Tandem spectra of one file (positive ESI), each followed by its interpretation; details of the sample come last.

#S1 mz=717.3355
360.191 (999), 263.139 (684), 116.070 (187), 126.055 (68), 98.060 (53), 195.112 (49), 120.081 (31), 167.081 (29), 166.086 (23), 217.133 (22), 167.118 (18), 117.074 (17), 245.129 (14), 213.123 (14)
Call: Formula candidates: C38H50N2NaO10+ (score 0.11, explains 97%). Low-mass fragments fit 126.055 C6H8NO2+, 116.070 C5H10NO2+, 98.060 C5H8NO+. Retention 2.0 min.

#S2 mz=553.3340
244.129 (999, C10H18N3O4+), 147.076 (347, C5H11N2O3+), 211.144 (201, C11H19N2O2+), 183.149 (182, C10H19N2O+), 553.333 (144, C26H45N6O7+ (precursor)), 130.050 (86, C5H8NO3+), 227.102 (78, C10H15N2O4+), 86.096 (50, C5H12N+), 343.197 (40, C15H27N4O5+), 310.212 (37), 169.133 (32), 197.128 (30), 98.060 (25), 126.055 (21), 292.201 (20), 440.250 (19), 84.044 (11), 115.086 (11)
Call: [M+H]+ of C26H44N6O7; a weak lead is CC(C)CC(N)C(=O)N1CCCC1C(=O)NC(C(=O)N1CCCC1C(=O)NC(CCC(N)=O)C(=O)O)C(C)C or something close to it. Retention 2.0 min.
Chance of each structure for C26H44N6O7 [M+H]+: CC(C)CC(N)C(=O)N1CCCC1C(=O)NC(C(=O)N1CCCC1C(=O)NC(CCC(N)=O)C(=O)O)C(C)C: 0.53; CCC(C)C(N)C(=O)N1CCCC1C(=O)NC(C(=O)N1CCCC1C(=O)NC(CCC(N)=O)C(=O)O)C(C)C (in silico): 0.07; not listed: 0.40

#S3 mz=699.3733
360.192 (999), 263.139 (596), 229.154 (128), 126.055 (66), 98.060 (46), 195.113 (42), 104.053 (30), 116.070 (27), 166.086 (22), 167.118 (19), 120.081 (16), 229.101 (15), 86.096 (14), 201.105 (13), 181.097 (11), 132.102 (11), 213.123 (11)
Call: Formula candidates: C41H52FN4O3S+ (score 0.34, explains 100%). Low-mass fragments fit 126.055 C6H8NO2+. Retention 2.0 min.

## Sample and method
Species: Pseudomonas
Mass spectrometer: Q Exactive
Preparation in this study: Crude Pseudomonas extract fractionated by SPE (20-100%) and numbered chromatographic fractions; LC-MS/MS on a Q Exactive.
Dataset: Fractions Pseudomonas
Keywords: Bioactivity guided fractionation
